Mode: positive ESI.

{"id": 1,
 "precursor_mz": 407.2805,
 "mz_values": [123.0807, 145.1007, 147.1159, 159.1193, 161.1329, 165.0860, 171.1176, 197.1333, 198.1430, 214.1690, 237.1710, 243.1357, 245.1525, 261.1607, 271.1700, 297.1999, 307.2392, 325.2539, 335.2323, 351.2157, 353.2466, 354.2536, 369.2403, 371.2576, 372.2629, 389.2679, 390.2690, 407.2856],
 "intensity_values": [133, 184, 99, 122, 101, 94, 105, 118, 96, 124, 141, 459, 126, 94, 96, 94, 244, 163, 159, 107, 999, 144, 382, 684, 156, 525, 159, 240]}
Ion formula C24H39O5+; adduct and structure open. A better scan would help confirm this. Eluted at 261 s.

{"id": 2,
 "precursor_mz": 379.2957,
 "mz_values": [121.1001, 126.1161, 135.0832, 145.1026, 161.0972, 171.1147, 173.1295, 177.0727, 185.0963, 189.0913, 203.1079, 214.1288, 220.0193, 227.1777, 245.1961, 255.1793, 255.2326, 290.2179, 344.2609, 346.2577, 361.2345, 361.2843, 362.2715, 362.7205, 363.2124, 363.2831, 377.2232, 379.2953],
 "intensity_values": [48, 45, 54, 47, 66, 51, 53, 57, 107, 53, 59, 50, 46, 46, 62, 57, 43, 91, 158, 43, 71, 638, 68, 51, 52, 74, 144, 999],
 "ann": ["", "", "", "", "C11H13O+", "", "C8H17N2O2+", "", "C13H13O+", "C12H13O2+", "C13H15O2+", "", "", "", "", "", "C16H31O2+", "", "C22H34NO2+ (H2O + NH3 lost)", "", "", "C22H37N2O2+ (H2O lost)", "C22H36NO3+ (NH3 lost)", "", "", "", "", "precursor"]}
Ion formula probably C22H39N2O3+. (p = 0.89). Eluted at 265 s.

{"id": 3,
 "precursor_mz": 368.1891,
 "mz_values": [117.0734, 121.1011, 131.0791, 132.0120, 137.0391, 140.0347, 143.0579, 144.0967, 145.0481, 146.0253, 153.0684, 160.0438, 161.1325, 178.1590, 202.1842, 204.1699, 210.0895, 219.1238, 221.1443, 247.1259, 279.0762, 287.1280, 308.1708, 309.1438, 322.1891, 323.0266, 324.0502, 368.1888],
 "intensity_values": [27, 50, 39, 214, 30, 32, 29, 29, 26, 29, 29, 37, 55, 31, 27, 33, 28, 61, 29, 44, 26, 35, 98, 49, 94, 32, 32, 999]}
Ion formula C19H30NO4S+; adduct and structure open. A better scan would help confirm this. Eluted at 264 s.

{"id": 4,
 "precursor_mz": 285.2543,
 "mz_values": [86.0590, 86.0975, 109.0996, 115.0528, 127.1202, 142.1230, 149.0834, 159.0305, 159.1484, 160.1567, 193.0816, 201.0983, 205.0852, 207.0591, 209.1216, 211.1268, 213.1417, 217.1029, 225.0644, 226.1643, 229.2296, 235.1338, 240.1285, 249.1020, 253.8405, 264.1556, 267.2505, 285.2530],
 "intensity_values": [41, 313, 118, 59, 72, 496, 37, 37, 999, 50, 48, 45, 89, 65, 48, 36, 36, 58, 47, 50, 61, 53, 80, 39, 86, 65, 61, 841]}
Ion formula probably C16H33N2O2+. Eluted at 263 s.

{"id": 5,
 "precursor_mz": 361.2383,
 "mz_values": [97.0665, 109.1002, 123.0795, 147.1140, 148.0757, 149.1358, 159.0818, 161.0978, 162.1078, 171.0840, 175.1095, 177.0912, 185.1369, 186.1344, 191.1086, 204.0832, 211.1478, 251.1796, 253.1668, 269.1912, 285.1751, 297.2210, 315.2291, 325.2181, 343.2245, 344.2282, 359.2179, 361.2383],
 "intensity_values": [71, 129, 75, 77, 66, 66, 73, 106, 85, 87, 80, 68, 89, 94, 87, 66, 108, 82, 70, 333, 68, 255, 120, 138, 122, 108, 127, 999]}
C22H33O4+; most likely C22H32O4 as [M+H]+. No structure assigned. Eluted at 265 s.

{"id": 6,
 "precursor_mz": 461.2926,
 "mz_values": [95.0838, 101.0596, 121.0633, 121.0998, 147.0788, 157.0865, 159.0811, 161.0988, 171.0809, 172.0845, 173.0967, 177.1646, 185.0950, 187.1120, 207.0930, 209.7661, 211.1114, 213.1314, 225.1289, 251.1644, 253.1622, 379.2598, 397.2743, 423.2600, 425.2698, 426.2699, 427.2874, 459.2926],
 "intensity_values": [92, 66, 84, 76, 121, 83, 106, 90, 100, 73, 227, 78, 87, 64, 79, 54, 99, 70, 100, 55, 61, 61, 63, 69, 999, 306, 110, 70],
 "ann": ["", "C5H9O2+", "", "", "", "C8H13O3+", "C11H11O+", "", "C12H11O+", "", "C12H13O+", "C13H21+", "", "C13H15O+", "", "", "C15H15O+", "", "C16H17O+", "C15H23O3+", "", "", "C26H37O3+ (CH2O2 + H2O lost)", "", "C27H37O4+ (2 H2O lost)", "", "", ""]}
Ion formula probably C27H41O6+. A better scan would help confirm this. (p = 0.67). Eluted at 260 s.

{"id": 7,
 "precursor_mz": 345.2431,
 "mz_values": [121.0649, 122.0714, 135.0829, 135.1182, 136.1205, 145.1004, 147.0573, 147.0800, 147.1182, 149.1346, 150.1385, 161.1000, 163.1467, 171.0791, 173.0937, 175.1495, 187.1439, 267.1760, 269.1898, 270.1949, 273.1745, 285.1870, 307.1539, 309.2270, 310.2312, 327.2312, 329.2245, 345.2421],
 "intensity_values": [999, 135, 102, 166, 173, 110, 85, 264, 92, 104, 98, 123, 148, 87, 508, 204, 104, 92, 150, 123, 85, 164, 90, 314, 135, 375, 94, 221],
 "ann": ["C8H9O+", "", "", "", "", "", "", "C10H11O+", "", "", "", "", "", "", "", "C13H19+", "", "C19H23O+ (C3H10O2 lost)", "C19H25O+ (C3H8O2 lost)", "", "", "C19H25O2+ (C3H8O lost)", "", "", "", "C22H31O2+ (H2O lost)", "", "precursor"]}
C22H33O3+; most likely C22H32O3 as [M+H]+. No structure assigned. (p = 0.79). Eluted at 265 s.
Candidates for C22H32O3 [M+H]+, with the chance of each: CC(CO)C1CC(O)C2C3CCC4=CC(=O)C=CC4(C)C3CCC12C, p=10% | CCCC1(O)CC2C3CCc4cc(OC)ccc4C3CCC2(C)C1O, p=9% | CC(CO)C1CCC2C3C(O)CC4=CC(=O)C=CC4(C)C3CCC12C, p=7% | CC(CO)C1C(O)CC2C3CCC4=CC(=O)C=CC4(C)C3CCC21C, p=6% | CC(CO)C1CCC2C3CCC4=CC(=O)C=CC4(C)C3C(O)CC12C, p=6% | none of these, p=62%

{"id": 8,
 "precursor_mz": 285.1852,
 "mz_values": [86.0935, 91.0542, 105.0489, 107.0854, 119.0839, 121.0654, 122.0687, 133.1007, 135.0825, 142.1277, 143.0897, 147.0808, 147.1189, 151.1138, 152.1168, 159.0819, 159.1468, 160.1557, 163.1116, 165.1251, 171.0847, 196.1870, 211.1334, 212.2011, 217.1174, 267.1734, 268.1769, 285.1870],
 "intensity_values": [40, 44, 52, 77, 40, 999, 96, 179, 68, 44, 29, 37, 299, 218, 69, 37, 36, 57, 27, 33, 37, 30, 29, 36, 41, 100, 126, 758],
 "ann": ["", "C7H7+", "", "C8H11+", "", "C8H9O+", "", "C10H13+", "", "", "", "", "", "", "", "", "", "", "", "", "", "", "", "", "", "", "", "precursor"]}
[M+H]+ of C19H24O2; best candidate, uncertain: Androsta-1,4-Dien-3,17-Dione, CC12C=CC(=O)C=C1CCC1C2CCC2(C)C(=O)CCC12. A better scan would help confirm this. (p = 0.54). Eluted at 265 s.
Candidates, with the chance of each: Androsta-1,4-Dien-3,17-Dione, CC12C=CC(=O)C=C1CCC1C2CCC2(C)C(=O)CCC12 as [M+H]+, p=54% | CC12C=CC(=O)C=C1CCC1C2CCC2(C)C(O)CCC12O as [M+H-H2O]+, p=8% | CC12CCC3C(CCC4=CC(=O)C=CC43C)C1CC(=O)C2 as [M+H]+, p=5% | none of these, p=33%

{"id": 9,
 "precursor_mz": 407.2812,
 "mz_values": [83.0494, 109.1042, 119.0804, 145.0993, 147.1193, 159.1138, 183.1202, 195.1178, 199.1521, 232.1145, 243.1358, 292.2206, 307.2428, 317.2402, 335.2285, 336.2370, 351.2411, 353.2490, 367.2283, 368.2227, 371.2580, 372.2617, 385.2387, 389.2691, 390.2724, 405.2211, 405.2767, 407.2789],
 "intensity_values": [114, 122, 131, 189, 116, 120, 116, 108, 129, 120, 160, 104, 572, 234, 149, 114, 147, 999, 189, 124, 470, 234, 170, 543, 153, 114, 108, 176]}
Ion formula probably C24H39O5+. Eluted at 263 s.

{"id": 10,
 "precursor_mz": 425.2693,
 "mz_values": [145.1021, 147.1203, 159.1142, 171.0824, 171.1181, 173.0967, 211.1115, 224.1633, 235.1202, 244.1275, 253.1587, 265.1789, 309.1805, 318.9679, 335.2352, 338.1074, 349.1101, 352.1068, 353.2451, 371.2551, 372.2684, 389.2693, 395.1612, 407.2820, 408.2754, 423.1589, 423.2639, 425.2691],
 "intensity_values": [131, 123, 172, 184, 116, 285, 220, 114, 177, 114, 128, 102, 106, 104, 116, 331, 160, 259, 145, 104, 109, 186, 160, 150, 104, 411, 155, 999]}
Ion formula probably C27H37O4+. Eluted at 261 s.

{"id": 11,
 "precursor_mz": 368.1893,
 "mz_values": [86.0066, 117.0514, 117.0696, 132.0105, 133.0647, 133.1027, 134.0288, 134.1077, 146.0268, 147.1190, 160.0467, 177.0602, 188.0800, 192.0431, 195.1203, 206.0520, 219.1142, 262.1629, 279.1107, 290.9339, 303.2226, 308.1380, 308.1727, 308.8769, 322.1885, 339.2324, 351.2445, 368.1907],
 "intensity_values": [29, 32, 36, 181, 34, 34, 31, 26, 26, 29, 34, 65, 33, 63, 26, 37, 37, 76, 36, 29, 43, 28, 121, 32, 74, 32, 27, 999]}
Ion formula C19H30NO4S+; adduct and structure open. A better scan would help confirm this. Eluted at 265 s.

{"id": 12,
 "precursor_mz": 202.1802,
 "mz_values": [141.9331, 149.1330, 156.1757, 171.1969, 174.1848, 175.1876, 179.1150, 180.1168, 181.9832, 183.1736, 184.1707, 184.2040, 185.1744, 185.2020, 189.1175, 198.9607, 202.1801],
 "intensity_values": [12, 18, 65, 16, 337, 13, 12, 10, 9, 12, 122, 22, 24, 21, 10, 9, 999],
 "ann": ["", "C11H17+ (2 H2O + NH3 lost)", "C10H22N+ (CH2O2 lost)", "", "C10H24NO+ (CO lost)", "", "", "", "", "", "C11H22NO+ (H2O lost)", "", "", "", "", "", "precursor"]}
C11H24NO2+; most likely C11H23NO2 as [M+H]+. No structure assigned. A better scan would help confirm this. (p = 0.84). Eluted at 262 s.

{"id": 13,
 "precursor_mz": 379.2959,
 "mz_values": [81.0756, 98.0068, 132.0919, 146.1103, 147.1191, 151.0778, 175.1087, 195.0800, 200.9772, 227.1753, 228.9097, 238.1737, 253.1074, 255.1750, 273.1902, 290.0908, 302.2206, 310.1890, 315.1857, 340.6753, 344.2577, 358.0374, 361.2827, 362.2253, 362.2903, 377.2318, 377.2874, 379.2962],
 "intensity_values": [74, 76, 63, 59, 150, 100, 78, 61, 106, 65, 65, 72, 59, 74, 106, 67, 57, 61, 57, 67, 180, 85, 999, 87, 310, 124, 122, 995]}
Ion formula probably C22H39N2O3+. A better scan would help confirm this. Eluted at 264 s.

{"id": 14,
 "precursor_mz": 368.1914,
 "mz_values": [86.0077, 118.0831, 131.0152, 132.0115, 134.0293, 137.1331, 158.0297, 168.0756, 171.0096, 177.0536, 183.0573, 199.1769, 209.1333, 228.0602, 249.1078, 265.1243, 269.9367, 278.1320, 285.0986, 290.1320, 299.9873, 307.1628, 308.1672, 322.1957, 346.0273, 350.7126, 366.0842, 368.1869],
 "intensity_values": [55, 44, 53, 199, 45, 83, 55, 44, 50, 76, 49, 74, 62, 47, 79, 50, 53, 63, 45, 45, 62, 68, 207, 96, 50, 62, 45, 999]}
Small ions: 137.1331 C10H17+. No confident formula. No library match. Eluted at 265 s.

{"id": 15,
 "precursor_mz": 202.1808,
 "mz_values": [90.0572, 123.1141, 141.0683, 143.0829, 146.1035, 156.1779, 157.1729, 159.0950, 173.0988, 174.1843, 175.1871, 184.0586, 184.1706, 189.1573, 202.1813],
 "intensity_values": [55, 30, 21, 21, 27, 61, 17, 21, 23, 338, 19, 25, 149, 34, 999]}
Ion formula C11H24NO2+; adduct and structure open. A better scan would help confirm this. Eluted at 259 s.

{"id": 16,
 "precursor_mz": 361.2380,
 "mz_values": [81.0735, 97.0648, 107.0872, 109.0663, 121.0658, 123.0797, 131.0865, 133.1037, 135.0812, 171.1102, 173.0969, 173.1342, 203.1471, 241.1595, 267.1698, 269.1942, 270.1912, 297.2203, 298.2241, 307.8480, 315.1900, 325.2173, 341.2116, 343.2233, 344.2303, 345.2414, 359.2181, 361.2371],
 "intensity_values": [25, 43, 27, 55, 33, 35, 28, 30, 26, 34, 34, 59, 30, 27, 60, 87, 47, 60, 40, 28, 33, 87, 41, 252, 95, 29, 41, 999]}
Ion formula C22H33O4+; adduct and structure open. A better scan would help confirm this. Eluted at 263 s.

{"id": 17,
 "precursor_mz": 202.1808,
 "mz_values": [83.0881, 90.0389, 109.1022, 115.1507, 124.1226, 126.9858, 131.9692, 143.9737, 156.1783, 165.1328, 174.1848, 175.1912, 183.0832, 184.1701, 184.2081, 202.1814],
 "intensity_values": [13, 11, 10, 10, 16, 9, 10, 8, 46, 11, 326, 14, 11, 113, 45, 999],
 "ann": ["", "", "", "", "", "", "", "", "", "", "C10H24NO+ (CO lost)", "", "", "C11H22NO+ (H2O lost)", "", "precursor"]}
C11H24NO2+; most likely C11H23NO2 as [M+H]+. No structure assigned. A better scan would help confirm this. (p = 0.87). Eluted at 260 s.

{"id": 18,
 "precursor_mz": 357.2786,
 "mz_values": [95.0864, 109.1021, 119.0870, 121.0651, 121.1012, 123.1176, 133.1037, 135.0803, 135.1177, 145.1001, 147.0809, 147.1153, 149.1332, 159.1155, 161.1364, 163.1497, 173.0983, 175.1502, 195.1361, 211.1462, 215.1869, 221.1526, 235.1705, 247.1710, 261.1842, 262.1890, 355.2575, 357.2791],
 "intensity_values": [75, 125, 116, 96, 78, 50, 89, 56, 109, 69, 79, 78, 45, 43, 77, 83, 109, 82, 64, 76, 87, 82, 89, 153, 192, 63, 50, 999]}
Ion formula C24H37O2+; adduct and structure open. Eluted at 258 s.

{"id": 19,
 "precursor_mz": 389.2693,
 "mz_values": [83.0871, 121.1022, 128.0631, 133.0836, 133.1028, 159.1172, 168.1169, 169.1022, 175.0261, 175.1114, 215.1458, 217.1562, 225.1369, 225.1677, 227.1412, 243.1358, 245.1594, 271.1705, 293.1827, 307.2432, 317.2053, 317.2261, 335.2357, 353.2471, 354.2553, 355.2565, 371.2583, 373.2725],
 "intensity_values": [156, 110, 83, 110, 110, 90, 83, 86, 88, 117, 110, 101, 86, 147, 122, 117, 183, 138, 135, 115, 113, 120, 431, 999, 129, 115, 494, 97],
 "ann": ["", "C9H13+", "", "", "", "C12H15+", "", "C13H13+", "", "C12H15O+", "", "", "", "", "", "", "", "C18H23O2+", "", "C23H31+ (CH6O4 lost)", "", "C24H29+ (H8O4 lost)", "", "C24H33O2+ (2 H2O lost)", "C24H34O2+•", "", "C24H35O3+ (H2O lost)", ""]}
C24H37O4+; most likely C24H36O4 as [M+H]+. No structure assigned. Class: Steroids and steroid derivatives. (p = 0.75). Eluted at 261 s.
Candidates, with the chance of each: 3,12-Diketocholanic acid, CC(CCC(=O)O)C1CCC2C3CCC4CC(=O)CCC4(C)C3CC(=O)C12C as [M+H]+, p=21% | 7-Ketodeoxycholic acid, CC(CCC(=O)O)C1CCC2C3C(=O)CC4CC(O)CCC4(C)C3CC(O)C12C as [M+H-H2O]+, p=5% | CC(CCC(=O)O)C1CCC2C3C(O)C(O)C4CC(O)CCC4(C)C3CC(O)C12C as [M+H-2H2O]+, p=4% | 3beta,7alpha,12alpha-Trihydroxychol-5-en-24-oic Acid, CC(CCC(=O)O)C1CCC2C3C(O)C=C4CC(O)CCC4(C)C3CC(O)C12C as [M+H-H2O]+, p=3% | none of these, p=67%

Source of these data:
Species: Homo sapiens
Mass spectrometer: maXis impact HD
Study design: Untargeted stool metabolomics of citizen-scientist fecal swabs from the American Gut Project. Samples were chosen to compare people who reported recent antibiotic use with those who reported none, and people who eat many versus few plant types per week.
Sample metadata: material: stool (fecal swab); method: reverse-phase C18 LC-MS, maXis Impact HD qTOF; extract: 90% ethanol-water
Data set: American Gut Phase 1 - Metabolomics
